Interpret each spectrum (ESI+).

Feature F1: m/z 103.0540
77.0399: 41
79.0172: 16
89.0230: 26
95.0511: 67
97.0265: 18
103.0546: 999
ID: Best ion formula, uncertain: C8H7+. Eluted at 34 s.

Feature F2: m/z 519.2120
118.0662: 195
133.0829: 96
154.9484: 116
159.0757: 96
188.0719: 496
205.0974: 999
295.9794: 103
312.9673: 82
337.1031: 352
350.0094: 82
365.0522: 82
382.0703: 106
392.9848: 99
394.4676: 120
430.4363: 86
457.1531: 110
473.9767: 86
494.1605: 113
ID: Fragments with one fitting formula: 118.0662 C8H8N+. Eluted at 56 s.

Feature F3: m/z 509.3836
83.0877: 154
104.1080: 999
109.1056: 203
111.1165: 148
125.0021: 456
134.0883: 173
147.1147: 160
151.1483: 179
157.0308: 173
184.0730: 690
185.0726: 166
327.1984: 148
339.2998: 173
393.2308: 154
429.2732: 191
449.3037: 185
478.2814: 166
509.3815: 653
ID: Fragments with one fitting formula: 151.1483 C11H19+, 111.1165 C8H15+, 104.1080 C5H14NO+. Eluted at 416 s.

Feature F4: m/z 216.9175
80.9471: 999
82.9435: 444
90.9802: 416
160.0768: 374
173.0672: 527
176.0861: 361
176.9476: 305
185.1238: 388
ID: Likely inorganic or metal-containing ion. This scan alone may not settle the call. Eluted at 532 s.

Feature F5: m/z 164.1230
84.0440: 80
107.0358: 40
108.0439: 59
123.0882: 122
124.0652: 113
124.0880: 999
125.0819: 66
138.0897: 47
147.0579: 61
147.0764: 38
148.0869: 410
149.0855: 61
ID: Not annotated. Eluted at 545 s.

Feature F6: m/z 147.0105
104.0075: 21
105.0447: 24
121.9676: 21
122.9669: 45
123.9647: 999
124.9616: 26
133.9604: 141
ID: Likely inorganic or metal-containing ion. Eluted at 631 s.

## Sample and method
Sample origin: Homo sapiens
Instrument: impact
Preparation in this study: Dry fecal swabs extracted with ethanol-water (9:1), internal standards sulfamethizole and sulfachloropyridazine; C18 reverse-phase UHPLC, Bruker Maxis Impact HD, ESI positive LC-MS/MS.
Material: feces
Time: day 6
Clinical group: healthy
Method: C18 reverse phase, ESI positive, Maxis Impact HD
Extract: ethanol-water (9:1)
Project: Malawi Legume Study
Repository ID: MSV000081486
